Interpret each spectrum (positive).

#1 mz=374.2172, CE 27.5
strong (>30%): 138.0550 [C7H8NO2+]
medium (5-30%): 69.0342 [C4H5O+] 69.0707 [C5H9+] 72.0814 [C4H10N+] 81.0338 [C5H5O+] 84.0450 [C4H6NO+] 90.0051 96.0446 [C5H6NO+] 97.0295 [C5H5O2+] 98.0605 [C5H8NO+] 109.0286 [C6H5O2+] 120.0809 [C8H10N+] 126.0551 [C6H8NO2+] 144.0656 [C6H10NO3+] 144.8828 153.0105 153.0903 168.0660 [C8H10NO3+] 186.0765 [C8H12NO4+ loss of C10H20O3] 239.7717 245.1455 265.8527 286.2298
weak (<5%): 64.8939 70.9184 79.9231
Annotation: Likely formula C18H31NO7 ([M+H]+, ion C18H32NO7+). Estimated probability 0.83.

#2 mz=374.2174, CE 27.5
strong (>30%): 138.0549 [C7H8NO2+]
medium (5-30%): 60.0817 [C3H10N+] 84.0453 [C4H6NO+] 96.0448 [C5H6NO+] 97.0291 [C5H5O2+] 98.0604 [C5H8NO+] 126.0549 [C6H8NO2+] 144.0654 [C6H10NO3+] 168.0654 [C8H10NO3+] 186.0759 [C8H12NO4+ loss of C10H20O3]
weak (<5%): 69.0343 109.0289 127.0394 204.0865
Annotation: Likely formula C18H31NO7 ([M+H]+, ion C18H32NO7+). Estimated probability 0.85.

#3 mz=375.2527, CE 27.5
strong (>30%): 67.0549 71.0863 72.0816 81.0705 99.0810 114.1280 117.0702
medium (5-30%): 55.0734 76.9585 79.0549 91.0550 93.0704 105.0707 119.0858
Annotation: Fragments with one fitting formula: 119.0858 C9H11+, 117.0702 C9H9+, 114.1280 C7H16N+, 99.0810 C6H11O+, 93.0704 C7H9+, 81.0705 C6H9+.

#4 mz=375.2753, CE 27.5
strong (>30%): 72.0815 [C4H10N+] 107.0495 [C7H7O+] 260.1392 [C14H18N3O2+ loss of C7H17N] 288.2072 [C17H26N3O+ loss of C4H9NO] 316.2016 [C18H26N3O2+ loss of C3H9N]
medium (5-30%): 136.0762 [C8H10NO+] 138.1028 [C7H12N3+] 153.0902 154.0974 [C7H12N3O+] 190.1228 [C12H16NO+ loss of C9H19N3O] 375.2758 [precursor]
weak (<5%): 70.0661 [C4H8N+] 83.0497 [C5H7O+] 98.0846 125.0954 126.1031 159.0808 232.1447
Annotation: Best ion formula, uncertain: C21H35N4O2+. Estimated probability 0.72.

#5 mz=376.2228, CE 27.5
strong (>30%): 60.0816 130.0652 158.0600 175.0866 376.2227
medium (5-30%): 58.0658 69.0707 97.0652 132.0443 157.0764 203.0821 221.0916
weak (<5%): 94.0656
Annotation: Fragments with one fitting formula: 158.0600 C10H8NO+, 157.0764 C10H9N2+, 132.0443 C8H6NO+, 130.0652 C9H8N+, 97.0652 C6H9O+.

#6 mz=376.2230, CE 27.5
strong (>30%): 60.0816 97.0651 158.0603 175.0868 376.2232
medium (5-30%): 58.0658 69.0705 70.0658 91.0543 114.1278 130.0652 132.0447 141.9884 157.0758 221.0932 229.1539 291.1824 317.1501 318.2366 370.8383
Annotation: Precursor loses C3H9N to 317.1501. Fragments with one fitting formula: 130.0652 C9H8N+, 114.1278 C7H16N+, 97.0651 C6H9O+, 91.0543 C7H7+, 70.0658 C4H8N+, 69.0705 C5H9+, 58.0658 C3H8N+.

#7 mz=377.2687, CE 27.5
strong (>30%): 67.0550 [C5H7+] 79.0550 [C6H7+] 81.0705 [C6H9+] 91.0550 [C7H7+] 93.0705 [C7H9+] 95.0860 [C7H11+] 105.0704 [C8H9+] 117.0701 [C9H9+] 119.0860 [C9H11+] 131.0857 [C10H11+] 145.1015 [C11H13+] 157.1021 [C12H13+] 267.2098 285.2218 [C20H29O+ loss of C3H8O3] 377.2692 [precursor]
medium (5-30%): 55.0550 [C4H7+] 57.0344 [C3H5O+] 57.0707 [C4H9+] 69.0704 [C5H9+] 90.1102 129.0551 [C6H9O3+] 129.0701 [C10H9+] 132.8948 133.1015 [C10H13+] 135.1169 [C10H15+] 171.1168 [C13H15+] 183.1169 [C14H15+ loss of C9H22O4] 201.1631
Annotation: Likely the lipid MG 20:5 (C23H36O4, [M+H]+). Estimated probability 0.74.

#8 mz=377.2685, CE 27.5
strong (>30%): 67.0549 [C5H7+] 79.0547 [C6H7+] 81.0704 [C6H9+] 91.0547 [C7H7+] 93.0705 [C7H9+] 95.0859 [C7H11+] 105.0704 [C8H9+] 117.0699 [C9H9+] 119.0858 [C9H11+] 131.0858 [C10H11+] 143.0861 [C11H11+] 145.1013 [C11H13+] 157.1020 [C12H13+] 171.1163 [C13H15+] 285.2213 [C20H29O+ loss of C3H8O3] 377.2677 [precursor]
medium (5-30%): 56.9656 69.0706 [C5H9+] 91.8798 100.1224 129.0704 [C10H9+] 137.9999 140.1812 141.0704 [C11H9+] 158.8666 159.1175 [C12H15+] 181.9716 235.1750
Annotation: Likely the lipid MG 20:5 (C23H36O4, [M+H]+). Estimated probability 0.71.

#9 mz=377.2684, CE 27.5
strong (>30%): 56.9655 67.0549 [C5H7+] 81.0704 [C6H9+] 91.0548 [C7H7+] 170.2018 189.1897 246.1794 377.2709 [precursor]
Annotation: Best ion formula, uncertain: C23H37O4+. Estimated probability 0.74.

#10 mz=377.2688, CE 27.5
strong (>30%): 91.0547 [C7H7+] 131.0858 [C10H11+] 199.2397 346.9824
Annotation: Best ion formula, uncertain: C23H37O4+. Estimated probability 0.70.

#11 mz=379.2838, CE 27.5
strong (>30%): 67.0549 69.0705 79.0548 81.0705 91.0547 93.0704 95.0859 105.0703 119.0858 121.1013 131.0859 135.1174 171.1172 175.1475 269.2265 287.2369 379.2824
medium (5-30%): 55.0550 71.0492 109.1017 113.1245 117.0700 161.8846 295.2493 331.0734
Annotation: Candidate ion formulas, none certain: C23H39O4+ 0.88. Under C23H39O4+: fragment formulas: 287.2369 C20H31O+, 269.2265 C20H29+, 171.1172 C13H15+, 135.1174 C10H15+, 131.0859 C10H11+, 121.1013 C9H13+, 119.0858 C9H11+, 117.0700 C9H9+, 109.1017 C8H13+, 105.0703 C8H9+, 95.0859 C7H11+, 93.0704 C7H9+, 91.0547 C7H7+, 81.0705 C6H9+, 79.0548 C6H7+, 71.0492 C4H7O+, 69.0705 C5H9+, 67.0549 C5H7+, 55.0550 C4H7+. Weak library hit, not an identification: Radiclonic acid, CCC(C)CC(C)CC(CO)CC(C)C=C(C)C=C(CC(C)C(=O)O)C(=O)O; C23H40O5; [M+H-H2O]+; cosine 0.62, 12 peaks.

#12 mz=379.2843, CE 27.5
strong (>30%): 67.0549 [C5H7+] 79.0548 [C6H7+] 81.0705 [C6H9+] 91.0548 [C7H7+] 93.0703 [C7H9+] 95.0859 [C7H11+] 105.0702 [C8H9+] 107.0858 [C8H11+] 119.0858 [C9H11+] 121.1012 [C9H13+] 129.0698 [C10H9+] 131.0857 [C10H11+] 133.1015 [C10H13+] 147.1166 [C11H15+] 171.1169 [C13H15+] 203.1799 [C15H23+ loss of C8H16O4] 269.2263 [C20H29+ loss of C3H10O4] 287.2368 [C20H31O+ loss of C3H8O3] 379.2842 [precursor]
medium (5-30%): 55.0550 [C4H7+] 57.0706 [C4H9+] 69.0706 [C5H9+] 85.0654 [C5H9O+] 109.1016 [C8H13+] 117.0705 [C9H9+] 135.1171 [C10H15+] 143.0855 [C11H11+] 145.1017 [C11H13+] 157.1012 [C12H13+] 161.1325 [C12H17+] 175.1485 [C13H19+] 185.1323 [C14H17+ loss of C9H22O4] 189.1624 199.1486 [C15H19+ loss of C8H20O4] 245.2263 [C18H29+ loss of C5H10O4] 259.2065 [C18H27O+ loss of C5H12O3]
Annotation: Tentatively the lipid MG 20:4 (C23H38O4, [M+H]+). Estimated probability 0.61.

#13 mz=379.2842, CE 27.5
strong (>30%): 55.0551 [C4H7+] 57.0708 [C4H9+] 67.0549 [C5H7+] 69.0707 [C5H9+] 79.0547 [C6H7+] 81.0705 [C6H9+] 83.0862 [C6H11+] 91.0548 [C7H7+] 93.0703 [C7H9+] 95.0863 [C7H11+] 105.0705 [C8H9+] 119.0858 [C9H11+] 121.1016 [C9H13+] 131.0855 [C10H11+] 133.1014 [C10H13+] 135.1168 [C10H15+] 145.1006 [C11H13+] 206.9869 269.2251 291.9872 379.2856 [precursor]
Annotation: Tentatively the lipid MG 20:4 (C23H38O4, [M+H]+). Estimated probability 0.58.

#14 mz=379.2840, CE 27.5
strong (>30%): 55.9627 57.0707 [C4H9+] 67.0548 [C5H7+] 69.0704 [C5H9+] 79.0548 [C6H7+] 81.0702 [C6H9+] 91.0547 [C7H7+] 93.0705 [C7H9+] 105.0702 [C8H9+] 106.0958 117.0698 [C9H9+] 119.0858 [C9H11+] 121.1017 [C9H13+] 129.0701 [C10H9+] 133.1008 [C10H13+] 147.1171 [C11H15+] 163.1116 [C11H15O+] 231.9330 287.2373 [C20H31O+ loss of C3H8O3] 304.2869 379.2836 [precursor]
Annotation: Likely the lipid MG 20:4 (C23H38O4, [M+H]+). Estimated probability 0.81.

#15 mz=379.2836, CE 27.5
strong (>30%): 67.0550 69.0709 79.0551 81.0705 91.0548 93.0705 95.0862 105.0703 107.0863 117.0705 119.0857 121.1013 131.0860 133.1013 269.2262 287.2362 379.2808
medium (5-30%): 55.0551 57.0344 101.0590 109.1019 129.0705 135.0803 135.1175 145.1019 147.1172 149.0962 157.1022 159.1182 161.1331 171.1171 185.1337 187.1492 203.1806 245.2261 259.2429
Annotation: Fragments with one fitting formula: 171.1171 C13H15+, 161.1331 C12H17+, 149.0962 C10H13O+, 147.1172 C11H15+, 145.1019 C11H13+, 135.1175 C10H15+, 135.0803 C9H11O+, 133.1013 C10H13+, 131.0860 C10H11+, 129.0705 C10H9+, 121.1013 C9H13+, 119.0857 C9H11+, 117.0705 C9H9+, 109.1019 C8H13+, 105.0703 C8H9+, 95.0862 C7H11+, 93.0705 C7H9+, 91.0548 C7H7+, 81.0705 C6H9+.

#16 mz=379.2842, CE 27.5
strong (>30%): 67.0550 [C5H7+] 79.0549 [C6H7+] 81.0705 [C6H9+] 91.0547 [C7H7+] 93.0704 [C7H9+] 95.0861 [C7H11+] 105.0702 [C8H9+] 107.0860 [C8H11+] 119.0859 [C9H11+] 121.1012 [C9H13+] 131.0854 [C10H11+] 133.1014 [C10H13+] 203.1797 [C15H23+ loss of C8H16O4] 269.2261 [C20H29+ loss of C3H10O4] 287.2363 379.2832 [precursor]
medium (5-30%): 55.0550 [C4H7+] 57.0706 [C4H9+] 69.0706 [C5H9+] 83.0861 [C6H11+] 85.0653 [C5H9O+] 117.0702 [C9H9+] 129.0696 [C10H9+] 135.0803 [C9H11O+] 135.1172 [C10H15+] 143.0858 [C11H11+] 145.1014 [C11H13+] 147.1171 [C11H15+] 149.0961 [C10H13O+] 159.1172 [C12H15+] 161.0962 [C11H13O+] 161.1326 [C12H17+] 163.1481 [C12H19+] 171.1173 [C13H15+] 185.1325 [C14H17+ loss of C9H22O4] 189.1639 [C14H21+ loss of C9H18O4]
Annotation: Tentatively the lipid MG 20:4 (C23H38O4, [M+H]+). Estimated probability 0.60.

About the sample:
Source given for the study: Physcomitrium patens
Mass spectrometer: Q Exactive
Project: Reference metabolome of Physcomitrium patens, several tissues, redundant spectra removed
